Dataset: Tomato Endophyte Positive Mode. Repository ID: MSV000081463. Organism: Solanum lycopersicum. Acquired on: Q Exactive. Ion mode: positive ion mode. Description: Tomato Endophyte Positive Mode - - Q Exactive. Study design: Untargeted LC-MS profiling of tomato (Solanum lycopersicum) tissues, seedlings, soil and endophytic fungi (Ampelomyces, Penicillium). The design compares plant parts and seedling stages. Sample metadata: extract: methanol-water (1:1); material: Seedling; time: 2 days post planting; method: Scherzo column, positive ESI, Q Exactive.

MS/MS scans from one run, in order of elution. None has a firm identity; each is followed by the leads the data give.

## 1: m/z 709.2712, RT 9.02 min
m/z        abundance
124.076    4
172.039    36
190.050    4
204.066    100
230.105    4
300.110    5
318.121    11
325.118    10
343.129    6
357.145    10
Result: Best ion formula, uncertain: C35H41N4O12+.
Chance of each structure for C35H40N4O12 [M+H]+: COC(=O)C1C(=O)c2c([nH]c(Cc3[nH]c(C=O)c(C)c3CCO)c2C)C1c1[nH]c(CC2NC(=O)C(C(O)CO)=C2C(=O)O)c(C)c1CCC(=O)O (in silico), p=0.12; other, p=0.88
Peaks: m/z 172.039 C10H6NO2+; m/z 190.050 C10H8NO3+; m/z 204.066 C11H10NO3+; m/z 318.121 C16H18N2O5+•; m/z 325.118 C18H17N2O4+; m/z 343.129 C18H19N2O5+; m/z 357.145 C19H21N2O5+

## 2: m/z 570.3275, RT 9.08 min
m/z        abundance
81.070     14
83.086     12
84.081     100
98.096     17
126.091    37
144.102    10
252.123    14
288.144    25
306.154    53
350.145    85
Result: C29H48NO10+; most likely C29H47NO10 as [M+H]+. No structure assigned.
Peaks: m/z 81.070 C6H9+; m/z 83.086 C6H11+; m/z 84.081 C5H10N+; m/z 98.096 C6H12N+; m/z 126.091 C7H12NO+; m/z 144.102 C7H14NO2+; m/z 252.123 C13H18NO4+; m/z 288.144 C13H22NO6+; m/z 306.154 C13H24NO7+; m/z 350.145 C14H24NO9+

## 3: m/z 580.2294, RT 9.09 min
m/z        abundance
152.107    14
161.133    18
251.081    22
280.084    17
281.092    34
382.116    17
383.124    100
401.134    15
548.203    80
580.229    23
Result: Losses from the precursor: CH4O to 548.203. Low-mass fragments fit 161.133 C12H17+, 152.107 C9H14NO+.

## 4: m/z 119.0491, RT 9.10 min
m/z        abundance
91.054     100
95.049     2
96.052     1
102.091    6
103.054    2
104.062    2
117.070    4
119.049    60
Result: The ion is C8H7O+.
Chance of each structure: Phenylacetic acid, O=C(O)Cc1ccccc1 as [M+H-H2O]+, p=0.30; 4-ethenylidenecyclohexa-2,5-dien-1-one, C=C=C1C=CC(=O)C=C1 as [M+H]+, p=0.04; other, p=0.66
Peaks: m/z 91.054 C7H7+ loss of CO; m/z 119.049 C8H7O+ (precursor)

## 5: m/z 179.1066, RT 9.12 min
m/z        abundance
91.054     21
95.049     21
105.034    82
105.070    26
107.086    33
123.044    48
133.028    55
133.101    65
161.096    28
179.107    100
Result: C11H15O2+; most likely C11H14O2 as [M+H]+. No structure assigned.
Peaks: m/z 91.054 C7H7+ loss of C4H8O2; m/z 95.049 C6H7O+ loss of C5H8O; m/z 105.034 C7H5O+ loss of C4H10O; m/z 105.070 C8H9+ loss of C3H6O2; m/z 107.086 C8H11+ loss of C3H4O2; m/z 123.044 C7H7O2+ loss of C4H8; m/z 133.101 C10H13+ loss of CH2O2; m/z 161.096 C11H13O+ loss of H2O; m/z 179.107 C11H15O2+ (precursor)

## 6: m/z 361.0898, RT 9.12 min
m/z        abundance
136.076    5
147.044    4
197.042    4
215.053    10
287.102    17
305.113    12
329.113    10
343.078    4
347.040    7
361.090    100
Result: Best ion formula, uncertain: C16H18NaO8+.

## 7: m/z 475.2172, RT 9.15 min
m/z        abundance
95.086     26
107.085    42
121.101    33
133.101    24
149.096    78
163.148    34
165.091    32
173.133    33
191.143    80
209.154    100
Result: C22H35O11+; most likely C22H34O11 as [M+H]+. No structure assigned.
Peaks: m/z 95.086 C7H11+; m/z 107.085 C8H11+; m/z 121.101 C9H13+; m/z 133.101 C10H13+; m/z 149.096 C10H13O+; m/z 163.148 C12H19+; m/z 165.091 C10H13O2+; m/z 173.133 C13H17+; m/z 191.143 C13H19O+; m/z 209.154 C13H21O2+

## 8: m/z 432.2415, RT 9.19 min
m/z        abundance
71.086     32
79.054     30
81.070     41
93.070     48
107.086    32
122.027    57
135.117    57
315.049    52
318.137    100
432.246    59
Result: Formula candidates: C21H38NO6S+, score 0.74. Assuming C21H38NO6S+: assigned ions: 318.137 C14H24NO5S+, 135.117 C10H15+, 122.027 C3H8NO2S+, 107.086 C8H11+, 93.070 C7H9+, 81.070 C6H9+, 79.054 C6H7+, 71.086 C5H11+.

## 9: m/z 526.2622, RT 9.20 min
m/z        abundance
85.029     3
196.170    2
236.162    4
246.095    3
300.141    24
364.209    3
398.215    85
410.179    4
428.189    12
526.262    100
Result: Best ion formula, uncertain: C24H41NNaO10+. This ion alone may not settle the call.
Peaks: m/z 236.162 C12H23NNaO2+; m/z 300.141 C12H23NNaO6+; m/z 398.215 C18H33NNaO7+ loss of C6H8O3; m/z 410.179 C18H29NNaO8+ loss of C6H12O2; m/z 428.189 C18H31NNaO9+ loss of C6H10O; m/z 526.262 C24H41NNaO10+ (precursor)

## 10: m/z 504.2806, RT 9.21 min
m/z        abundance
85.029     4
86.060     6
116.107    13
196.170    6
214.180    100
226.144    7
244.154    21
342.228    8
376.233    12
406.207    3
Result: Best ion formula, uncertain: C24H42NO10+.
Peaks: m/z 86.060 C4H8NO+; m/z 116.107 C6H14NO+; m/z 196.170 C12H22NO+; m/z 214.180 C12H24NO2+; m/z 226.144 C12H20NO3+; m/z 244.154 C12H22NO4+; m/z 342.228 C18H32NO5+ loss of C6H10O5; m/z 376.233 C18H34NO7+ loss of C6H8O3

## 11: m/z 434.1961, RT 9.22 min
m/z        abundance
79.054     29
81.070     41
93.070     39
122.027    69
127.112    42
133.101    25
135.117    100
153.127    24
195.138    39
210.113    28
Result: Best ion formula, uncertain: C21H33NNaO5S+. This ion alone may not settle the call.
Peaks: m/z 79.054 C6H7+; m/z 81.070 C6H9+; m/z 93.070 C7H9+; m/z 122.027 C3H8NO2S+; m/z 127.112 C8H15O+; m/z 133.101 C10H13+; m/z 135.117 C10H15+; m/z 153.127 C10H17O+; m/z 195.138 C12H19O2+; m/z 210.113 C11H16NO3+

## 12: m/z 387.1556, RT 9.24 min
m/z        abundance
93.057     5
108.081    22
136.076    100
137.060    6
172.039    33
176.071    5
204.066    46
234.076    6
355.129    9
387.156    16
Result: Low-mass fragments fit 136.076 C8H10NO+, 108.081 C7H10N+. Formula candidates: C20H23N2O6+, score 0.35.

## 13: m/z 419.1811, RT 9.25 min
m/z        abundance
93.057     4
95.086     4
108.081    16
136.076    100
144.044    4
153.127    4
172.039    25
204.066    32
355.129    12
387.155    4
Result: Formula candidates: C21H27N2O7+, score 0.64. Top candidate: [M+H]+ of C21H26N2O7. Assuming C21H27N2O7+: main product ions: 387.155 C20H23N2O6+, 355.129 C19H19N2O5+, 204.066 C11H10NO3+, 172.039 C10H6NO2+, 153.127 C10H17O+, 136.076 C8H10NO+, 108.081 C7H10N+.

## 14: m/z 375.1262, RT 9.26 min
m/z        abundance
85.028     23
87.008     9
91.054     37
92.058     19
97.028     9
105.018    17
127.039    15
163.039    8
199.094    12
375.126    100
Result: Losses from the precursor: C6H8O6 to 199.094. Low-mass fragments fit 127.039 C6H7O3+, 105.018 C3H5O4+, 97.028 C5H5O2+, 91.054 C7H7+, 87.008 C3H3O3+, 85.028 C4H5O2+.

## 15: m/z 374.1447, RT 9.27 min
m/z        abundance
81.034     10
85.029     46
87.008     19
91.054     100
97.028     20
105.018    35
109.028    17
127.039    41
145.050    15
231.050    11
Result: [M+NH4]+ of C16H20O9; a weak lead is O=C(O)CC(=O)OCC1OC(OCc2ccccc2)C(O)C(O)C1O or something close to it. Class: Organooxygen compounds.
Chance of each structure for C16H20O9 [M+NH4]+: O=C(O)CC(=O)OCC1OC(OCc2ccccc2)C(O)C(O)C1O, p=0.56; other, p=0.44
Peaks: m/z 81.034 C5H5O+; m/z 85.029 C4H5O2+; m/z 87.008 C3H3O3+; m/z 91.054 C7H7+; m/z 97.028 C5H5O2+; m/z 105.018 C3H5O4+; m/z 109.028 C6H5O2+; m/z 127.039 C6H7O3+; m/z 145.050 C6H9O4+; m/z 231.050 C9H11O7+ loss of C7H13NO2

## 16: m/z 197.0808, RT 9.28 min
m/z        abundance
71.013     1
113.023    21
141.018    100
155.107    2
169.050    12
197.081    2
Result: C10H13O4+; most likely C10H12O4 as [M+H]+. No structure assigned.
Chance of each structure for C10H12O4 [M+H]+: CCOC1=CC(=O)C(OCC)=CC1=O, p=0.39; 2,6-diethoxycyclohexa-2,5-diene-1,4-dione, CCOC1=CC(=O)C=C(OCC)C1=O, p=0.12; 2,3-diethoxycyclohexa-2,5-diene-1,4-dione, CCOC1=C(OCC)C(=O)C=CC1=O, p=0.07; 4,5-diethoxycyclohexa-3,5-diene-1,2-dione, CCOC1=CC(=O)C(=O)C=C1OCC, p=0.05; other, p=0.37
Peaks: m/z 113.023 C5H5O3+ loss of C5H8O; m/z 141.018 C6H5O4+ loss of C4H8; m/z 169.050 C8H9O4+ loss of C2H4; m/z 197.081 C10H13O4+ (precursor)

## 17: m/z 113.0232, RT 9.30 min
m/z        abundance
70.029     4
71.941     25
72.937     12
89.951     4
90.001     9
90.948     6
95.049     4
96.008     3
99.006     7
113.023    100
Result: The ion is C5H5O3+. May be an in-source fragment.

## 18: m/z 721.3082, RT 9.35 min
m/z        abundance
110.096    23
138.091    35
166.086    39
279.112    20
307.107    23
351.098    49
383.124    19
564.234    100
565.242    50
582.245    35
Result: Low-mass fragments fit 138.091 C8H12NO+, 110.096 C7H12N+. Formula candidates: C38H49N4O6S2+, score 0.44.

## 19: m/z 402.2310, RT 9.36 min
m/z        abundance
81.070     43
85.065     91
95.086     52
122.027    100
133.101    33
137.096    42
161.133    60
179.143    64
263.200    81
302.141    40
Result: Best ion formula, uncertain: C20H36NO5S+.
Peaks: m/z 81.070 C6H9+; m/z 85.065 C5H9O+; m/z 95.086 C7H11+; m/z 122.027 C3H8NO2S+; m/z 133.101 C10H13+; m/z 137.096 C9H13O+; m/z 161.133 C12H17+; m/z 179.143 C12H19O+; m/z 263.200 C17H27O2+ loss of C3H9NO3S; m/z 302.141 C14H24NO4S+ loss of C6H12O

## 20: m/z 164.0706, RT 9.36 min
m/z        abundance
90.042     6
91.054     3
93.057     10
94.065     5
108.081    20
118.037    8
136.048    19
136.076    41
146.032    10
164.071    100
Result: Best ion formula, uncertain: C9H10NO2+.
Peaks: m/z 91.054 C7H7+ loss of C2H3NO2; m/z 93.057 C6H7N+•; m/z 94.065 C6H8N+ loss of C3H2O2; m/z 108.081 C7H10N+ loss of C2O2; m/z 136.076 C8H10NO+ loss of CO; m/z 164.071 C9H10NO2+ (precursor)

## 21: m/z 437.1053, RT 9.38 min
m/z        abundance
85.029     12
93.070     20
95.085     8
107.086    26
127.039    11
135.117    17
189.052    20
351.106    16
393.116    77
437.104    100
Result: Best ion formula, uncertain: C18H22NaO11+. This ion alone may not settle the call.
Peaks: m/z 85.029 C4H5O2+; m/z 93.070 C7H9+; m/z 95.085 C7H11+; m/z 107.086 C8H11+; m/z 127.039 C6H7O3+; m/z 135.117 C10H15+; m/z 189.052 C9H10NaO3+; m/z 351.106 C15H20NaO8+ loss of C3H2O3; m/z 393.116 C17H22NaO9+ loss of CO2; m/z 437.104 C18H22NaO11+ (precursor)

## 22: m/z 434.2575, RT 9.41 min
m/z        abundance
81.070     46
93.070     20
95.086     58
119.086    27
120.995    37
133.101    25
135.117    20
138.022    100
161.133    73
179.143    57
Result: Best ion formula, uncertain: C21H40NO6S+.
Peaks: m/z 81.070 C6H9+; m/z 93.070 C7H9+; m/z 95.086 C7H11+; m/z 119.086 C9H11+; m/z 120.995 C3H5O3S+; m/z 133.101 C10H13+; m/z 135.117 C10H15+; m/z 138.022 C3H8NO3S+; m/z 161.133 C12H17+; m/z 179.143 C12H19O+

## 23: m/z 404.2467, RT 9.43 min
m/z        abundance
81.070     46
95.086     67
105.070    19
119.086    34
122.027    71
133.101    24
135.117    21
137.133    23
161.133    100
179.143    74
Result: C20H38NO5S+; most likely C20H37NO5S as [M+H]+. No structure assigned.
Peaks: m/z 81.070 C6H9+; m/z 95.086 C7H11+; m/z 105.070 C8H9+; m/z 119.086 C9H11+; m/z 122.027 C3H8NO2S+; m/z 133.101 C10H13+; m/z 135.117 C10H15+; m/z 137.133 C10H17+; m/z 161.133 C12H17+; m/z 179.143 C12H19O+

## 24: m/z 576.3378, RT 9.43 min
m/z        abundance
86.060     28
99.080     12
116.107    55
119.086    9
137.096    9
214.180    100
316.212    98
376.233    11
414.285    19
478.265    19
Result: Best ion formula, uncertain: C28H50NO11+.
Peaks: m/z 86.060 C4H8NO+; m/z 99.080 C6H11O+; m/z 116.107 C6H14NO+; m/z 119.086 C9H11+; m/z 137.096 C9H13O+; m/z 214.180 C12H24NO2+; m/z 316.212 C16H30NO5+; m/z 376.233 C18H34NO7+; m/z 414.285 C22H40NO6+ loss of C6H10O5; m/z 478.265 C22H40NO10+ loss of C6H10O

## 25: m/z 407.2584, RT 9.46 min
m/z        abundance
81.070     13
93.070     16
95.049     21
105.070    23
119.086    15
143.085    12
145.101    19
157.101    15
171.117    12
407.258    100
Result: Best ion formula, uncertain: C27H35O3+.
Peaks: m/z 81.070 C6H9+; m/z 93.070 C7H9+; m/z 95.049 C6H7O+; m/z 105.070 C8H9+; m/z 119.086 C9H11+; m/z 143.085 C11H11+; m/z 145.101 C11H13+; m/z 157.101 C12H13+; m/z 171.117 C13H15+; m/z 407.258 C27H35O3+ (precursor)

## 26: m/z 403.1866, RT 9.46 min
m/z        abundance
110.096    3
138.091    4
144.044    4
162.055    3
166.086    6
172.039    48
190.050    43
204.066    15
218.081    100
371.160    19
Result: C21H27N2O6+; most likely C21H26N2O6 as [M+H]+. No structure assigned.
Peaks: m/z 144.044 C9H6NO+; m/z 166.086 C9H12NO2+; m/z 172.039 C10H6NO2+; m/z 190.050 C10H8NO3+; m/z 204.066 C11H10NO3+ loss of C10H17NO3; m/z 218.081 C12H12NO3+ loss of C9H15NO3; m/z 371.160 C20H23N2O5+ loss of CH4O

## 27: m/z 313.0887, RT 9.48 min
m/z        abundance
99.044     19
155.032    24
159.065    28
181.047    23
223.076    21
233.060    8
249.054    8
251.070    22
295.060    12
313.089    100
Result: Best ion formula, uncertain: C12H18NaO8+. A better scan would help confirm this.

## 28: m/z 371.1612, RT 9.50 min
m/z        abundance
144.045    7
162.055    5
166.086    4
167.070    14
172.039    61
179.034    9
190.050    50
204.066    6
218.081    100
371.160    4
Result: Formula candidates: C20H23N2O5+, score 0.14.

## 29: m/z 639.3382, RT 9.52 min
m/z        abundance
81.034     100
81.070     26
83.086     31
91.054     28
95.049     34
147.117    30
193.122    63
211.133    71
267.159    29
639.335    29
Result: Best ion formula, uncertain: C33H51O12+.
Peaks: m/z 81.034 C5H5O+; m/z 81.070 C6H9+; m/z 83.086 C6H11+; m/z 91.054 C7H7+; m/z 95.049 C6H7O+; m/z 147.117 C11H15+; m/z 193.122 C12H17O2+; m/z 211.133 C12H19O3+; m/z 267.159 C15H23O4+; m/z 639.335 C33H51O12+ (precursor)

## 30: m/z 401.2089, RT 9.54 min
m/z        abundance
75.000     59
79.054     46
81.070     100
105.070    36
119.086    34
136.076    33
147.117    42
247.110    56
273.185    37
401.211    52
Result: Low-mass fragments fit 147.117 C11H15+, 136.076 C8H10NO+, 119.086 C9H11+, 105.070 C8H9+, 81.070 C6H9+, 79.054 C6H7+. Formula candidates: C20H34O6P+, score 0.32.
